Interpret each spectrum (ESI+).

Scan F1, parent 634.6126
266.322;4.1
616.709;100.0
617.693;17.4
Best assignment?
Ion formula C41H80NO3+; adduct and structure open. A better scan would help confirm this. Much of the strong signal is not assigned to this ion. Eluted at 63.3 min.

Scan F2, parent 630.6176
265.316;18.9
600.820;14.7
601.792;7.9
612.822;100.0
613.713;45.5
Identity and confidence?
Ion formula C42H80NO2+; adduct and structure open. A better scan would help confirm this. Much of the strong signal is not assigned to this ion. Eluted at 64.2 min.

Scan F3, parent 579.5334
95.085;51.2 C7H11+
96.089;2.3
97.101;20.4 C7H13+
109.101;38.6 C8H13+
110.104;2.1
111.117;10.4 C8H15+
123.117;23.4 C9H15+
125.132;3.3 C9H17+
137.133;10.5 C10H17+
151.148;4.8 C11H19+
165.164;2.5 C12H21+
221.227;2.9 C16H29+
239.237;15.2 C16H31O+
249.258;3.2 C18H33+
267.268;9.1 C18H35O+
579.535;100.0 precursor
Best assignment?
Tentative composition C37H71O4+. Eluted at 63.8 min.

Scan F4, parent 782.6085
364.275;4.6
391.411;37.1
392.308;100.0
599.576;4.2 C41H75O2+
641.643;10.2
723.573;24.6
764.666;14.1
Identity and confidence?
Ion formula C45H85NO7P+; adduct and structure open. A better scan would help confirm this. Eluted at 63.2 min.

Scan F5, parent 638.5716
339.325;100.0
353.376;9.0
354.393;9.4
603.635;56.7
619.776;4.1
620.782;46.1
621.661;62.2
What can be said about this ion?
Tentative composition C39H76NO5+. Eluted at 62.1 min.

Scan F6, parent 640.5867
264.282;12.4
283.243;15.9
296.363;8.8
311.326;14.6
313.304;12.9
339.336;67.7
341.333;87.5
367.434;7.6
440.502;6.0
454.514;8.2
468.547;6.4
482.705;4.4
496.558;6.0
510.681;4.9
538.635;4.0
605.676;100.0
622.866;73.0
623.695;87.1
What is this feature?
Tentative composition C39H78NO5+. Much of the strong signal is not assigned to this ion. Eluted at 63.9 min.

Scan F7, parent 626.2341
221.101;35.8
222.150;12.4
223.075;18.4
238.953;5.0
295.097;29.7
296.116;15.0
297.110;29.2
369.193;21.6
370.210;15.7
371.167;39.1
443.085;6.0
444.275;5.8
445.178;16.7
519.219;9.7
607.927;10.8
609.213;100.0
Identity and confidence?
Likely siloxane background ion. A better scan would help confirm this. Eluted at 62.2 min.

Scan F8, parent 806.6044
361.293;4.0
392.307;100.0
415.332;35.5 C24H48O3P+
420.355;7.2
446.362;21.5 C28H48NO3+
665.675;9.6
747.630;4.4
788.663;17.5
Annotation?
Ion formula C47H85NO7P+; adduct and structure open. Class: Glycerophospholipids. A better scan would help confirm this. Eluted at 62.4 min.

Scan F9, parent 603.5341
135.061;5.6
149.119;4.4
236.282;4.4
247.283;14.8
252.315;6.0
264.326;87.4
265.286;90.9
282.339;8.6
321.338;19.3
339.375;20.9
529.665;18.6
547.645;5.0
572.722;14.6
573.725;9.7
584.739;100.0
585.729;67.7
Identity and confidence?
Ion formula C39H71O4+; adduct and structure open. A better scan would help confirm this. Much of the strong signal is not assigned to this ion. Eluted at 62.1 min.

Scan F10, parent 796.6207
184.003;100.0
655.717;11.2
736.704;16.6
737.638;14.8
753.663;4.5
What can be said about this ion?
Likely formula C46H88NO8P ([M+H-H2O]+, ion C46H87NO7P+). Eluted at 62.8 min.

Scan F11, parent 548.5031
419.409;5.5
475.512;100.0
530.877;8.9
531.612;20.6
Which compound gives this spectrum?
Tentative composition C35H66NO3+. A better scan would help confirm this. Eluted at 62.7 min.

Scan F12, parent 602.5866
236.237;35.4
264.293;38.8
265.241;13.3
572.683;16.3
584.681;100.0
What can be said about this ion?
Tentative composition C40H76NO2+. A better scan would help confirm this. Much of the strong signal is not assigned to this ion. Eluted at 62.2 min.

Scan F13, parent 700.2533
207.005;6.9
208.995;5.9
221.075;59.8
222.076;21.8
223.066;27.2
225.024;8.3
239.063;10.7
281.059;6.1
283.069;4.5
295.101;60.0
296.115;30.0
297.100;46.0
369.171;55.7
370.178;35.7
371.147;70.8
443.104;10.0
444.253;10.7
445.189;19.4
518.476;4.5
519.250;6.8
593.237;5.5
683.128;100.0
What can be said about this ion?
Likely siloxane background ion. A better scan would help confirm this. Eluted at 64.1 min.

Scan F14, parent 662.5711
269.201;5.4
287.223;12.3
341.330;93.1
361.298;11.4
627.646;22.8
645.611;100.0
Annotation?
Ion formula C41H76NO5+; adduct and structure open. A better scan would help confirm this. Much of the strong signal is not assigned to this ion. Eluted at 62.2 min.

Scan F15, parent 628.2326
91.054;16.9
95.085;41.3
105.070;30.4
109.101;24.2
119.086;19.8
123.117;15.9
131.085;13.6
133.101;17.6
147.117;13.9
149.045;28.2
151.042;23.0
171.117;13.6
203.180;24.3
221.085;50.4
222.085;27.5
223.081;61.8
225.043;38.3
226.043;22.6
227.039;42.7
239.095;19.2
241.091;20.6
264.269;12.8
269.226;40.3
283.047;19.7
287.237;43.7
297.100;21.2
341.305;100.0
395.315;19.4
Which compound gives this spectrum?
Small ions: 171.117 C13H15+, 147.117 C11H15+, 133.101 C10H13+, 131.085 C10H11+, 123.117 C9H15+, 119.086 C9H11+, 109.101 C8H13+, 105.070 C8H9+, 95.085 C7H11+, 91.054 C7H7+. Formula: undetermined. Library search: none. Eluted at 62.2 min.

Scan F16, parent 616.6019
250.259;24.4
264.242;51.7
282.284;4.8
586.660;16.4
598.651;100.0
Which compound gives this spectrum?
Ion formula C41H78NO2+; adduct and structure open. A better scan would help confirm this. Much of the strong signal is not assigned to this ion. Eluted at 63.2 min.

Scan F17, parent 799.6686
184.013;100.0
184.998;4.3
657.559;4.6 C39H78O5P+
658.695;25.4
781.741;17.3
Which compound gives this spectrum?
Likely the lipid PE-Cer 44:2;O2 (C46H91N2O6P, [M+H]+). A better scan would help confirm this. Eluted at 62.4 min.

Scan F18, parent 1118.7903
252.269;14.0 C17H34N+
264.269;100.0 C18H34N+
265.272;17.8
282.279;16.1 C18H36NO+
614.624;5.0
616.640;7.4 C42H82NO+
632.635;8.9 C42H82NO2+
Identity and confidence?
[M+H-H2O]+ of C60H113NO18; a weak lead is CCCCCCCCCCCCCC=CC(O)C(COC1OC(CO)C(OC2OC(CO)C(OC3OC(CO)C(O)C(O)C3O)C(O)C2O)C(O)C1O)NC(=O)CCCCCCCCCCCCCCCCCCCCCCC or something close to it. Eluted at 62.1 min.
Ranked candidates for C60H113NO18 [M+H-H2O]+: CCCCCCCCCCCCCC=CC(O)C(COC1OC(CO)C(OC2OC(CO)C(OC3OC(CO)C(O)C(O)C3O)C(O)C2O)C(O)C1O)NC(=O)CCCCCCCCCCCCCCCCCCCCCCC: 25%; CCCCCCCCCCCCCC=CC(O)C(COC1OC(CO)C(O)C(OC2OC(CO)C(O)C(O)C2O)C1OC1OC(CO)C(O)C(O)C1O)NC(=O)CCCCCCCCCCCCCCCCCCCCCCC: 7%; CCCCCCCCCCCCCC=CC(O)C(COC1OC(COC2OC(CO)C(OC3OC(CO)C(O)C(O)C3O)C(O)C2O)C(O)C(O)C1O)NC(=O)CCCCCCCCCCCCCCCCCCCCCCC: 6%; iGb3Cer d18:1/24:0, CCCCCCCCCCCCCC=CC(O)C(COC1OC(CO)C(OC2OC(CO)C(O)C(OC3OC(CO)C(O)C(O)C3O)C2O)C(O)C1O)NC(=O)CCCCCCCCCCCCCCCCCCCCCCC: 6%; none of these: 56%

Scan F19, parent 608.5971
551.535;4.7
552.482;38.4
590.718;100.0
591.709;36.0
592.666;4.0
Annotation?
Likely inorganic or metal-containing ion. Eluted at 63.4 min.

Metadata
Sample origin: Homo sapiens
MS platform: LTQ Orbitrap Velos
Sample metadata: method: lipidomics LC-MS/MS, positive mode, HSS T3, LTQ Orbitrap Velos; treatment: mock infection (no virus); time: 48 h; material: primary lung fibroblasts
Data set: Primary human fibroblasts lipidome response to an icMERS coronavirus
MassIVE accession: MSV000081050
